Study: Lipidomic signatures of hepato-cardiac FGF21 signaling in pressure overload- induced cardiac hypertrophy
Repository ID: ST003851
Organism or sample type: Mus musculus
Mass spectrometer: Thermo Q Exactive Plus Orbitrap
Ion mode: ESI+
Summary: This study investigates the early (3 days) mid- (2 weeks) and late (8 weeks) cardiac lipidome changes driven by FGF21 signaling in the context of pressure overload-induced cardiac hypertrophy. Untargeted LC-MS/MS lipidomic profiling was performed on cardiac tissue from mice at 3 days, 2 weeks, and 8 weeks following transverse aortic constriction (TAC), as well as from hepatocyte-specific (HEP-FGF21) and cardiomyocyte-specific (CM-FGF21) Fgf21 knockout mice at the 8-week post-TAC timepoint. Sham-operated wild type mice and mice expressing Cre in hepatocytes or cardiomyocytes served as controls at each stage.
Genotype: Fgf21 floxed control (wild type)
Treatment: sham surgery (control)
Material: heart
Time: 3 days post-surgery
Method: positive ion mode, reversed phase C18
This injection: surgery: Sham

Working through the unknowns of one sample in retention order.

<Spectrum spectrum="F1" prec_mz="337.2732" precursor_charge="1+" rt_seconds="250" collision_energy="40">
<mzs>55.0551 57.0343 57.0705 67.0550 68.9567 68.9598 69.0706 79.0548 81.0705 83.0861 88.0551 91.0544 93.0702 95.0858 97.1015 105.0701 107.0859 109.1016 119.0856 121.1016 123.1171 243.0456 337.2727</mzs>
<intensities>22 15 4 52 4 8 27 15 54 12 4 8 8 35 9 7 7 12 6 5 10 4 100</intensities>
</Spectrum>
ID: Probably MG 18:2, C21H38O4, as [M+H-H2O]+. Estimated probability 0.90.

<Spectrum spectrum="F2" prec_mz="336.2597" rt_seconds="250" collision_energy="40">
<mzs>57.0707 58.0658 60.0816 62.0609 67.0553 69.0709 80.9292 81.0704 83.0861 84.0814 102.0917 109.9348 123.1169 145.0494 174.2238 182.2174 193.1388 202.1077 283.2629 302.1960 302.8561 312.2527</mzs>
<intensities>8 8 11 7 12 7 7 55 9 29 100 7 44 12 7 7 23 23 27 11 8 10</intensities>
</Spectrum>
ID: By mass alone: 123.1169 C9H15+, 84.0814 C5H10N+, 81.0704 C6H9+, 67.0553 C5H7+, 60.0816 C3H10N+. The spectrum may be mixed.

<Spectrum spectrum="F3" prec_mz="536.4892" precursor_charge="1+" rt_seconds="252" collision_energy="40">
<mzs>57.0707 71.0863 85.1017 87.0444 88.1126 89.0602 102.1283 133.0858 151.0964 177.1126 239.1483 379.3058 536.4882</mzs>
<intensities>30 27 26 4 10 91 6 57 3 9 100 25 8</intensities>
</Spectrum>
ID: C30H66NO6+; most likely C30H62O6 as [M+NH4]+. No structure assigned. Estimated probability 0.80.
Candidates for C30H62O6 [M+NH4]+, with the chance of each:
CCCCCCCCCCOCCOCCOCCOCCOCCOCCCCCCCCCC 25%
CCCCCCCCCCCCCCCCCCCCOCCOCCOCCOCCOCCO (in silico) 10%
other 65%

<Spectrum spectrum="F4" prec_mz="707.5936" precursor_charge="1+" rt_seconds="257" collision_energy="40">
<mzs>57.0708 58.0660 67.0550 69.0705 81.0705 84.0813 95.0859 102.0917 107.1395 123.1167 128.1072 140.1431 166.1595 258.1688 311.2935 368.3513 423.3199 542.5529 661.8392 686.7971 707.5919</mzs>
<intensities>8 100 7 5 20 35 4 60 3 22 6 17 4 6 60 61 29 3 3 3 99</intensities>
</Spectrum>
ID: Best ion formula, uncertain: C42H79N2O6+. Estimated probability 0.61.
Candidates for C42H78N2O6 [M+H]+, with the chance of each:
CCCCCCCCCCCCCCCCCC(=O)OCCN1C(C)(C)CC(OC(=O)CCC(=O)OC2CC(C)(C)NC(C)(C)C2)CC1(C)C (in silico) 12%
other 88%

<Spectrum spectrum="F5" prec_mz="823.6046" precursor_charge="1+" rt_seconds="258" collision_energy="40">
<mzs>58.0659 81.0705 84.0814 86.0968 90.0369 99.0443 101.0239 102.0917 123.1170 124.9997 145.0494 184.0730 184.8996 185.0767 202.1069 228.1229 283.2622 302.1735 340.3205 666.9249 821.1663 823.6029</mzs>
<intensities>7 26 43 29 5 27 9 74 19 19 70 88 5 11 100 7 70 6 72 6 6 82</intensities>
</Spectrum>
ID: By mass alone: 123.1170 C9H15+, 101.0239 C4H5O3+, 86.0968 C5H12N+, 84.0814 C5H10N+, 81.0705 C6H9+.

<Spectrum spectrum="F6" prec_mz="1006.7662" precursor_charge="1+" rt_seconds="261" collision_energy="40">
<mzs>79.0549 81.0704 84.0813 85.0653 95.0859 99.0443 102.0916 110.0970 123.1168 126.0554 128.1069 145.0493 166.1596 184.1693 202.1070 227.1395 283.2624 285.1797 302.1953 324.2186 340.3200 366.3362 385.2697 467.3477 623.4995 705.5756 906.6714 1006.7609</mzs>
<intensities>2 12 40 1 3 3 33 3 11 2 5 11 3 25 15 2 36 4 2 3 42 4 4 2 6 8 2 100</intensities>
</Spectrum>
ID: By mass alone: 123.1168 C9H15+, 110.0970 C7H12N+, 95.0859 C7H11+, 84.0813 C5H10N+, 81.0704 C6H9+.

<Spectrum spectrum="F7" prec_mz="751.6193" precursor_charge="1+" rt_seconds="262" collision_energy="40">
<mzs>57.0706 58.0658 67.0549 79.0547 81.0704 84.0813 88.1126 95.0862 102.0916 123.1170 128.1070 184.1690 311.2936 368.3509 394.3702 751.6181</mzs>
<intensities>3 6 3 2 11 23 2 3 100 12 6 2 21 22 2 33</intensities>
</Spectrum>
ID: By mass alone: 123.1170 C9H15+, 84.0813 C5H10N+, 81.0704 C6H9+, 58.0658 C3H8N+.

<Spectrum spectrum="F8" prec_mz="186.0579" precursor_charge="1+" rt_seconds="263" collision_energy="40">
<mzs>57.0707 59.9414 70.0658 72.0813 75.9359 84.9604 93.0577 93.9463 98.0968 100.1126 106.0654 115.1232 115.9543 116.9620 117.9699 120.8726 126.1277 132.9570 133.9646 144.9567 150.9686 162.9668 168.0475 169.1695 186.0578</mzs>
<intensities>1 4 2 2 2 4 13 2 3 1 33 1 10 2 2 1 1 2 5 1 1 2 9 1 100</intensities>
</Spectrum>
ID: Mass differences fit H2O to 168.0475. Best ion formula, uncertain: C8H12NO2S+. This spectrum alone may not be enough to confirm it. Estimated probability 0.69.

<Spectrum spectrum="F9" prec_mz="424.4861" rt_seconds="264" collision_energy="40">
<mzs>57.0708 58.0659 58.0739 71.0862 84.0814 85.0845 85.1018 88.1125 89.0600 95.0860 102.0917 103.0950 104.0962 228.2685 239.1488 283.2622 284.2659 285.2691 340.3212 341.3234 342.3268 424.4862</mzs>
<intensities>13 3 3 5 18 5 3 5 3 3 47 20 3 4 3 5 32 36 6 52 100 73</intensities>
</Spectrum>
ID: The ion is C29H62N+. A better scan would help confirm this. Some main peaks are unassigned, so the spectrum may be mixed. The spectrum may be mixed.

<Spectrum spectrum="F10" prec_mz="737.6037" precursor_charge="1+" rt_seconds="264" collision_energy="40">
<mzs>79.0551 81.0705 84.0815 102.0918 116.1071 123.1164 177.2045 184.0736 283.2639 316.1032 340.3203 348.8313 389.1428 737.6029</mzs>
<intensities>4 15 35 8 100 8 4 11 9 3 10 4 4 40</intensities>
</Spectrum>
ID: By mass alone: 123.1164 C9H15+, 84.0815 C5H10N+, 81.0705 C6H9+. Candidate ion formulas, none certain: C43H81N2O7+, score 0.33.

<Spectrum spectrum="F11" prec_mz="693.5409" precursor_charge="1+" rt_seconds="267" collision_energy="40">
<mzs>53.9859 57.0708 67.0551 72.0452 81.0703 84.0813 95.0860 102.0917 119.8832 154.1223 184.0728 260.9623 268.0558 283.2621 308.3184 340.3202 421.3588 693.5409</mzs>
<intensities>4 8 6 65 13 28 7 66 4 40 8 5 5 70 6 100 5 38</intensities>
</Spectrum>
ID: By mass alone: 95.0860 C7H11+, 84.0813 C5H10N+, 81.0703 C6H9+, 72.0452 C3H6NO+, 57.0708 C4H9+.

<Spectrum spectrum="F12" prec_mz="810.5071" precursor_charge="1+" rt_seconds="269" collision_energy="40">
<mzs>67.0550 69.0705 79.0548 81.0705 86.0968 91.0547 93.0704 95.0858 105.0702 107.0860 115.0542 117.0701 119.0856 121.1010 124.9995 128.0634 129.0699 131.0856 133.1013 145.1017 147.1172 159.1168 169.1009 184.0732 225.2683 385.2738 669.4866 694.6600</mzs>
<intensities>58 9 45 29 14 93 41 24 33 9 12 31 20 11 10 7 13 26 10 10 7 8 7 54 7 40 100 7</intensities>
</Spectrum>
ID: The ion is C47H73NO8P+. Likely class: Glycerophospholipids. Estimated probability 0.97.

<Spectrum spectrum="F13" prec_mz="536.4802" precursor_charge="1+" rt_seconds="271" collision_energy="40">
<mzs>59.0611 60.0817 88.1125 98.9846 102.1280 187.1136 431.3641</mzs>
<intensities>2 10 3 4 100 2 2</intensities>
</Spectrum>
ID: By mass alone: 102.1280 C6H16N+, 60.0817 C3H10N+.

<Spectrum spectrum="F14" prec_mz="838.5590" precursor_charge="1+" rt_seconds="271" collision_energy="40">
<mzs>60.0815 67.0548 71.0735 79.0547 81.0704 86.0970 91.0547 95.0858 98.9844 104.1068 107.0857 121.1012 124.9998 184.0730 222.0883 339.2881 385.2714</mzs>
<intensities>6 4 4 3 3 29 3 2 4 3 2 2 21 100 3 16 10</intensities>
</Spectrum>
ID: Best ion formula, uncertain: C46H81NO10P+. This ion alone may not settle the call. Estimated probability 0.82.

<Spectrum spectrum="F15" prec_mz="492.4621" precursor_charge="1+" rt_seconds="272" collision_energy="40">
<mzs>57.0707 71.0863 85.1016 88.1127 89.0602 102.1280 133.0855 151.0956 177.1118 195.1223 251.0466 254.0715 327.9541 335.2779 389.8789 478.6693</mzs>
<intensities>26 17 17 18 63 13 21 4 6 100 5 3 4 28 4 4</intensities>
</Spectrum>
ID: Best ion formula, uncertain: C28H62NO5+. Likely class: Organooxygen compounds. Estimated probability 0.68.
Candidates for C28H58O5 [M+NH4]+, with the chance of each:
1-[2-[2-[2-(2-decoxyethoxy)ethoxy]ethoxy]ethoxy]decane, CCCCCCCCCCOCCOCCOCCOCCOCCCCCCCCCC 27%
other 73%

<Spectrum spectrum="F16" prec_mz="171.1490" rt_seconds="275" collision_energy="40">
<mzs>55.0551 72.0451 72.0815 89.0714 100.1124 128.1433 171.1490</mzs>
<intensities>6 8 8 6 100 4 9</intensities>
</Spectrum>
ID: C9H19N2O+; most likely C9H18N2O as [M+H]+. No structure assigned. Estimated probability 0.87. The spectrum may be mixed.
Candidates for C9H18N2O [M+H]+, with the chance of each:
2-amino-N-cyclohexylpropanamide, CC(N)C(=O)NC1CCCCC1 21%
other 79%

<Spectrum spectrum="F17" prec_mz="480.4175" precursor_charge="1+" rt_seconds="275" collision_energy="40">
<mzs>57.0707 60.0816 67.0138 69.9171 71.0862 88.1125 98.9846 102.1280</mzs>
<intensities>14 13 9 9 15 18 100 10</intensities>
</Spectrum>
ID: Best ion formula, uncertain: C26H59NO4P+. Estimated probability 0.50.

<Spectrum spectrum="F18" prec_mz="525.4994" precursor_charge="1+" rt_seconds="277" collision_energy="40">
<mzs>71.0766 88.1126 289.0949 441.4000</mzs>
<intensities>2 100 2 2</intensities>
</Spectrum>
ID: By mass alone: 88.1126 C5H14N+. Candidate ion formulas, none certain: C32H65N2O3+, score 0.61. The first would be C32H64N2O3 as [M+H]+.

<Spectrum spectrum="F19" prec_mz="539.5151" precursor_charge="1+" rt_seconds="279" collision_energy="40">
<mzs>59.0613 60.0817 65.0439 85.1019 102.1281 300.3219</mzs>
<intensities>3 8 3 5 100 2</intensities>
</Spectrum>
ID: By mass alone: 102.1281 C6H16N+, 85.1019 C6H13+, 60.0817 C3H10N+. Candidate ion formulas, none certain: C33H67N2O3+, score 0.43.
